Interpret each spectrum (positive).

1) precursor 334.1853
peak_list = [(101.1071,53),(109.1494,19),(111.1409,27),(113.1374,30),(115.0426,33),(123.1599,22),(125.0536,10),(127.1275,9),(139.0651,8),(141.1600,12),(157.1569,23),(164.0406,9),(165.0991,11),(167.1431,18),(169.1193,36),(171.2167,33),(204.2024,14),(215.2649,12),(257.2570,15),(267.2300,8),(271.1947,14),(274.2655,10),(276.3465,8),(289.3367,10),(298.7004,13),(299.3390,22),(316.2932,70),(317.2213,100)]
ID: Ion formula C15H28NO7+; adduct and structure open. This scan alone may not settle the call. Some main peaks are unassigned, so the spectrum may be mixed. RT = 185 s

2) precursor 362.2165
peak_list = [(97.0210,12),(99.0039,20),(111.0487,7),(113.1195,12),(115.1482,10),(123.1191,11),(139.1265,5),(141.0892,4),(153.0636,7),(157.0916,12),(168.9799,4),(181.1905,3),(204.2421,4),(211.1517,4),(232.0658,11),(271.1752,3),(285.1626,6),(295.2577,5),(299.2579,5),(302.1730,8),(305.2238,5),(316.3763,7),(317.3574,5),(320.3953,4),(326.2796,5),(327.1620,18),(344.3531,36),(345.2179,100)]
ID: Ion formula C17H32NO7+; adduct and structure open. This scan alone may not settle the call. RT = 185 s

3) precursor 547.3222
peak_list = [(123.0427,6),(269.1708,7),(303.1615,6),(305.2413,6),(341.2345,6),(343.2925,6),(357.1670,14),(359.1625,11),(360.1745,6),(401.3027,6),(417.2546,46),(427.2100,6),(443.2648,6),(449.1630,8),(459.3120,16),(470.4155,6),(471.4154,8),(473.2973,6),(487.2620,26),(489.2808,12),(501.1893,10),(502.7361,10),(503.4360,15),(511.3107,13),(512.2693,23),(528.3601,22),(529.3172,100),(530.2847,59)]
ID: Best ion formula, uncertain: C29H48NaO8+. RT = 187 s

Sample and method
Organism or sample type: Homo sapiens
Instrument: LTQ Velos ETD
Clinical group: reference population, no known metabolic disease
Method: LC-MS/MS lipidomics positive mode
Material: blood plasma
Dataset: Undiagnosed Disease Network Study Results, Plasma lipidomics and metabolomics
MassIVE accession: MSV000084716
